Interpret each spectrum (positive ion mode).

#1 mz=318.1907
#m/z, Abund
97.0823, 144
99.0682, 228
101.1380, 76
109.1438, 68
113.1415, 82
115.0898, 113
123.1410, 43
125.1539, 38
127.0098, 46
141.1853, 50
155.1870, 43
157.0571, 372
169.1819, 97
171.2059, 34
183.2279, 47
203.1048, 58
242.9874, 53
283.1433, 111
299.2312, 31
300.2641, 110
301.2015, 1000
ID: Composition C15H28NO6+; not identified further. A better scan would help confirm this. Much of the strong signal is not assigned to this ion. RT = 11.1 min

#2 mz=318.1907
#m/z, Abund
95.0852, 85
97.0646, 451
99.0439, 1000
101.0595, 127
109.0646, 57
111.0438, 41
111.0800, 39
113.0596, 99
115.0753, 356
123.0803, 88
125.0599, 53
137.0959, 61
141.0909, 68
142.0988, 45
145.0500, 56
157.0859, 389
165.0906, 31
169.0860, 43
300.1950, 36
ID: Ion C15H28NO6+, likely [M+NH4]+ of C15H24O6; structure open. RT = 11.1 min.
Possible structures for C15H24O6 [M+NH4]+ (probability): CC=COC1C(C2COC(C)(C)O2)OC2OC(C)(C)OC21 (0.11); none of these (0.89)
Fragment ions: m/z 95.0852 C7H11+; m/z 97.0646 C6H9O+; m/z 99.0439 C5H7O2+; m/z 101.0595 C5H9O2+; m/z 109.0646 C7H9O+; m/z 111.0438 C6H7O2+; m/z 113.0596 C6H9O2+; m/z 115.0753 C6H11O2+; m/z 123.0803 C8H11O+; m/z 125.0599 C7H9O2+; m/z 137.0959 C9H13O+; m/z 141.0909 C8H13O2+; m/z 145.0500 C6H9O4+; m/z 157.0859 C8H13O3+; m/z 169.0860 C9H13O3+

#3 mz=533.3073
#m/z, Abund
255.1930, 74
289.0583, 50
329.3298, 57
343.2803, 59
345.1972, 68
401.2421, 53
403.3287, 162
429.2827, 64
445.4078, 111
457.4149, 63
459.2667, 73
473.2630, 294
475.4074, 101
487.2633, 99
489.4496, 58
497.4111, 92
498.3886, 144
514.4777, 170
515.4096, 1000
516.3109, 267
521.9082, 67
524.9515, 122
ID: Tentative composition C30H45O8+. A better scan would help confirm this. Much of the strong signal is not assigned to this ion. RT = 11.1 min

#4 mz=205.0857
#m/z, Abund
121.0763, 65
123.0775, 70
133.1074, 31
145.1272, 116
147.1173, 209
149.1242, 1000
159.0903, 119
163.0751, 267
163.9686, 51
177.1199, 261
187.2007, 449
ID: Tentative composition C12H13O3+. A better scan would help confirm this. Much of the strong signal is not assigned to this ion. RT = 11.1 min

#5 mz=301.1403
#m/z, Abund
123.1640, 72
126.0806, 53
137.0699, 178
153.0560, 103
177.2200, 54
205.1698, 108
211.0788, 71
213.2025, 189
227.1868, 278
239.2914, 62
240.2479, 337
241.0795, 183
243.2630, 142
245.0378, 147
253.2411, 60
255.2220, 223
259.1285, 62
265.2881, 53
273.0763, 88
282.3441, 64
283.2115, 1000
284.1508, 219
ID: Tentative composition C16H22NaO4+. A better scan would help confirm this. Much of the strong signal is not assigned to this ion. RT = 11.0 min

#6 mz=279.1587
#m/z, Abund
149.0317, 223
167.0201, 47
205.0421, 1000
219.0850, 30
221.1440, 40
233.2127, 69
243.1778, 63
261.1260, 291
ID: Composition C16H23O4+; not identified further. A better scan would help confirm this. Much of the strong signal is not assigned to this ion. RT = 11.0 min

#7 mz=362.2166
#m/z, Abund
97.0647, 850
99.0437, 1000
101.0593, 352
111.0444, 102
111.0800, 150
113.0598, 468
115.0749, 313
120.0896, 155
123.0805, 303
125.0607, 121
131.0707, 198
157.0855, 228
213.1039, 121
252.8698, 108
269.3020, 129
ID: Ion C17H32NO7+, likely [M+NH4]+ of C17H28O7; structure open. RT = 11.3 min.
Fragment ions: m/z 97.0647 C6H9O+; m/z 99.0437 C5H7O2+; m/z 101.0593 C5H9O2+; m/z 111.0444 C6H7O2+; m/z 111.0800 C7H11O+; m/z 113.0598 C6H9O2+; m/z 115.0749 C6H11O2+; m/z 123.0805 C8H11O+; m/z 125.0607 C7H9O2+; m/z 131.0707 C6H11O3+; m/z 157.0855 C8H13O3+

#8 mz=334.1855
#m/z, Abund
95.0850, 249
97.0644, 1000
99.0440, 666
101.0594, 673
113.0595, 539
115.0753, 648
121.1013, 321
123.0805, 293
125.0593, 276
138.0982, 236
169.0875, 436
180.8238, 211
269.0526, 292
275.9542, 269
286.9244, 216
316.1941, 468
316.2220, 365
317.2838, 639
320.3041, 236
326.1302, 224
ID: Ion C15H28NO7+, likely [M+NH4]+ of C15H24O7; structure open. A better scan would help confirm this. RT = 11.1 min.
Fragment ions: m/z 95.0850 C7H11+; m/z 97.0644 C6H9O+; m/z 99.0440 C5H7O2+; m/z 101.0594 C5H9O2+; m/z 113.0595 C6H9O2+; m/z 115.0753 C6H11O2+; m/z 121.1013 C9H13+; m/z 123.0805 C8H11O+; m/z 125.0593 C7H9O2+

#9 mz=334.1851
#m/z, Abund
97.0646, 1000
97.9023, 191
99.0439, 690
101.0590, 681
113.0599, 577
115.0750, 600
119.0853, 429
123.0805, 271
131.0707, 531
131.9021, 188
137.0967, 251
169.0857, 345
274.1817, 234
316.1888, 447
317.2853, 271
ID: Tentative composition C15H28NO7+. A better scan would help confirm this. RT = 11.3 min.
Fragment ions: m/z 97.0646 C6H9O+; m/z 99.0439 C5H7O2+; m/z 101.0590 C5H9O2+; m/z 113.0599 C6H9O2+; m/z 115.0750 C6H11O2+; m/z 119.0853 C9H11+; m/z 123.0805 C8H11O+; m/z 131.0707 C6H11O3+; m/z 137.0967 C9H13O+; m/z 169.0857 C9H13O3+

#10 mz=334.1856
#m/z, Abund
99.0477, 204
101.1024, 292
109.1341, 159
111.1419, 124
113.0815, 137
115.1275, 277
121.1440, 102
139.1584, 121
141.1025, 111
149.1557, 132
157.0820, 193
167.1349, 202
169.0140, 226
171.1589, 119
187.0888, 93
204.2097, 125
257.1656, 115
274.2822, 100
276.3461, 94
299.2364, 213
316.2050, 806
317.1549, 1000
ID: Composition C15H28NO7+; not identified further. A better scan would help confirm this. Much of the strong signal is not assigned to this ion. RT = 10.9 min

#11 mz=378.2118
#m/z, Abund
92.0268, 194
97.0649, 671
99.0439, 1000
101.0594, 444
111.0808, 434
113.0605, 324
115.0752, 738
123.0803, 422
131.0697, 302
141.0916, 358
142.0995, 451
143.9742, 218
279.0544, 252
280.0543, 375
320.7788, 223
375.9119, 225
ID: Tentative composition C17H32NO8+. The call may need more than this one scan. RT = 11.0 min.
Fragment ions: m/z 97.0649 C6H9O+; m/z 99.0439 C5H7O2+; m/z 101.0594 C5H9O2+; m/z 111.0808 C7H11O+; m/z 113.0605 C6H9O2+; m/z 115.0752 C6H11O2+; m/z 123.0803 C8H11O+; m/z 131.0697 C6H11O3+; m/z 141.0916 C8H13O2+

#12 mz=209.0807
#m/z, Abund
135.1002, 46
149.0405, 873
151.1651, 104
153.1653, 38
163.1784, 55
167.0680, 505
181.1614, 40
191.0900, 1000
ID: Tentative composition C11H13O4+. A better scan would help confirm this. Much of the strong signal is not assigned to this ion. RT = 11.0 min

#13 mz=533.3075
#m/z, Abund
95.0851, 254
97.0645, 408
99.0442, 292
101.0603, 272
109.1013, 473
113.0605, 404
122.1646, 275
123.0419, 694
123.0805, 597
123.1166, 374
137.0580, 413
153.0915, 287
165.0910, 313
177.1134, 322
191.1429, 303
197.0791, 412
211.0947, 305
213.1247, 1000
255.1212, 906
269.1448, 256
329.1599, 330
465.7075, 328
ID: Tentative composition C30H45O8+. A better scan would help confirm this. RT = 11.0 min

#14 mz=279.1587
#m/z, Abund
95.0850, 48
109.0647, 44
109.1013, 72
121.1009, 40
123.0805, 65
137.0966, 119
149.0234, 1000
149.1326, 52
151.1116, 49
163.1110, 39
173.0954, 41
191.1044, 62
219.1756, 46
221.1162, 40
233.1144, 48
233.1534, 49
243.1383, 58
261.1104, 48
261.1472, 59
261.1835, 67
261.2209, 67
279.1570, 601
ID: Ion C16H23O4+, likely [M+H]+ of C16H22O4; structure open. Class: Benzene and substituted derivatives. RT = 11.0 min.
Possible structures for C16H22O4 [M+H]+ (probability): Dibutyl phthalate, CCCCOC(=O)c1ccccc1C(=O)OCCCC (0.30); Diisobutyl phthalate, CC(C)COC(=O)c1ccccc1C(=O)OCC(C)C (0.12); MEHP, CCCCC(CC)COC(=O)c1ccccc1C(=O)O (0.07); Octyl hydrogen phthalate, CCCCCCCCOC(=O)c1ccccc1C(=O)O (0.07); Di-tert-butyl phthalate, CC(C)(C)OC(=O)c1ccccc1C(=O)OC(C)(C)C (0.05); none of these (0.39)
Fragment ions: m/z 95.0850 C7H11+; m/z 109.0647 C7H9O+; m/z 109.1013 C8H13+; m/z 123.0805 C8H11O+; m/z 137.0966 C9H13O+; m/z 149.0234 C8H5O3+; m/z 149.1326 C11H17+; m/z 151.1116 C10H15O+; m/z 173.0954 C12H13O+; m/z 221.1162 C13H17O3+ (loss of C3H6O); m/z 233.1534 C15H21O2+ (loss of CH2O2); m/z 243.1383 C16H19O2+ (loss of 2 H2O); m/z 279.1570 C16H23O4+ precursor

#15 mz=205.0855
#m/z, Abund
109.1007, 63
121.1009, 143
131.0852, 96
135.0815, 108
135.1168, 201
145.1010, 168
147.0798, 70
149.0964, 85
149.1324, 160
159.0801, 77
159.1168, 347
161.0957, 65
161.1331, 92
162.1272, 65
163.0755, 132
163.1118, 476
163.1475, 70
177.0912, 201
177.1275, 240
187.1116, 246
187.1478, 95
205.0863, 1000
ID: Tentative composition C12H13O3+. A better scan would help confirm this. RT = 11.3 min

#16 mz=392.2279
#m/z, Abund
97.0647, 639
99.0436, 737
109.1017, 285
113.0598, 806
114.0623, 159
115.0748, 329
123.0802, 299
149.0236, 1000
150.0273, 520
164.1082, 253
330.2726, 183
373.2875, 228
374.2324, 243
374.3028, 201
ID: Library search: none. No confident formula. Small ions: 123.0802 C8H11O+, 113.0598 C6H9O2+, 109.1017 C8H13+, 99.0436 C5H7O2+, 97.0647 C6H9O+. RT = 11.0 min

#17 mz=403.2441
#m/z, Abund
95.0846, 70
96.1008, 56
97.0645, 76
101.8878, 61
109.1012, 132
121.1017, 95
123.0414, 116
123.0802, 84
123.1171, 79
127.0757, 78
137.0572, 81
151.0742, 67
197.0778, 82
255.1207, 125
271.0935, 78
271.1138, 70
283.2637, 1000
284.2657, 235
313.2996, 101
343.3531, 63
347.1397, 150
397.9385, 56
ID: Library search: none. Candidate ion formulas, none certain: C22H36NaO5+ (score 0.11, explains 60%). Small ions: 127.0757 C7H11O2+, 123.1171 C9H15+, 123.0802 C8H11O+, 121.1017 C9H13+, 109.1012 C8H13+, 97.0645 C6H9O+. RT = 11.2 min

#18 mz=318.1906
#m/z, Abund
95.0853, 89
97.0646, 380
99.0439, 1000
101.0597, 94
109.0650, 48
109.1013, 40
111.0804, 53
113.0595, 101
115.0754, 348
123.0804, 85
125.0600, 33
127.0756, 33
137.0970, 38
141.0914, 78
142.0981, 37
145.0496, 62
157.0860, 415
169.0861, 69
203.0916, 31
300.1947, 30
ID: Ion C15H28NO6+, likely [M+NH4]+ of C15H24O6; structure open. RT = 11.3 min.
Possible structures for C15H24O6 [M+NH4]+ (probability): CC=COC1C(C2COC(C)(C)O2)OC2OC(C)(C)OC21 (0.11); none of these (0.89)
Fragment ions: m/z 95.0853 C7H11+; m/z 97.0646 C6H9O+; m/z 99.0439 C5H7O2+; m/z 101.0597 C5H9O2+; m/z 109.0650 C7H9O+; m/z 111.0804 C7H11O+; m/z 113.0595 C6H9O2+; m/z 115.0754 C6H11O2+; m/z 123.0804 C8H11O+; m/z 141.0914 C8H13O2+; m/z 145.0496 C6H9O4+; m/z 157.0860 C8H13O3+; m/z 169.0861 C9H13O3+

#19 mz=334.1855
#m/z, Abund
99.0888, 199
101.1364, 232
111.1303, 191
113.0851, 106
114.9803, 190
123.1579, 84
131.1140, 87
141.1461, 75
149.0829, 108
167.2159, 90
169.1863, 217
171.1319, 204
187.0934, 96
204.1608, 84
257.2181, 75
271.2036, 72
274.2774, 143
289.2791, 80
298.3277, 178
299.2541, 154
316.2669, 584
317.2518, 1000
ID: Composition C15H28NO7+; not identified further. A better scan would help confirm this. Much of the strong signal is not assigned to this ion. RT = 11.1 min

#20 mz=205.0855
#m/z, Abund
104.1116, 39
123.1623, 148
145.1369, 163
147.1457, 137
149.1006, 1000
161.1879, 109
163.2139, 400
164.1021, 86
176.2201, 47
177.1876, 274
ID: Composition C12H13O3+; not identified further. A better scan would help confirm this. Much of the strong signal is not assigned to this ion. RT = 11.3 min

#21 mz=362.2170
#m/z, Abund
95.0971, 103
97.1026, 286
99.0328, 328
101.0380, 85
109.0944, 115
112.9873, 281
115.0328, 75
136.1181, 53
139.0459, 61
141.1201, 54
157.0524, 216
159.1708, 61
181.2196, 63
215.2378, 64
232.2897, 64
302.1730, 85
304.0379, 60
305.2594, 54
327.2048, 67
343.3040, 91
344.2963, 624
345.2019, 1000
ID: Composition C17H32NO7+; not identified further. A better scan would help confirm this. Much of the strong signal is not assigned to this ion. RT = 11.1 min

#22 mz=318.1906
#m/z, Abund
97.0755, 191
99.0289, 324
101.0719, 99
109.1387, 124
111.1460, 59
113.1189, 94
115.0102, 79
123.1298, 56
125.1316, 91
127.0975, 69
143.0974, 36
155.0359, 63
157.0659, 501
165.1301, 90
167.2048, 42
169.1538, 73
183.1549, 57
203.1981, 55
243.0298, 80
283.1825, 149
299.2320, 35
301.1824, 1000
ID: Composition C15H28NO6+; not identified further. A better scan would help confirm this. Much of the strong signal is not assigned to this ion. RT = 11.3 min

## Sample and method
Species: Homo sapiens
MS platform: LTQ Orbitrap Velos
Preparation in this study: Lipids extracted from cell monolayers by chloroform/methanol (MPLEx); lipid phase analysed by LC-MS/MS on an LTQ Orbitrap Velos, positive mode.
Time: 24 h
Extract: chloroform/methanol lipid phase (MPLEx)
Method: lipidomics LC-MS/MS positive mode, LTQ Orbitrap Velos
Material: hepatocarcinoma cell line cells
Treatment: mock infection (no virus)
Data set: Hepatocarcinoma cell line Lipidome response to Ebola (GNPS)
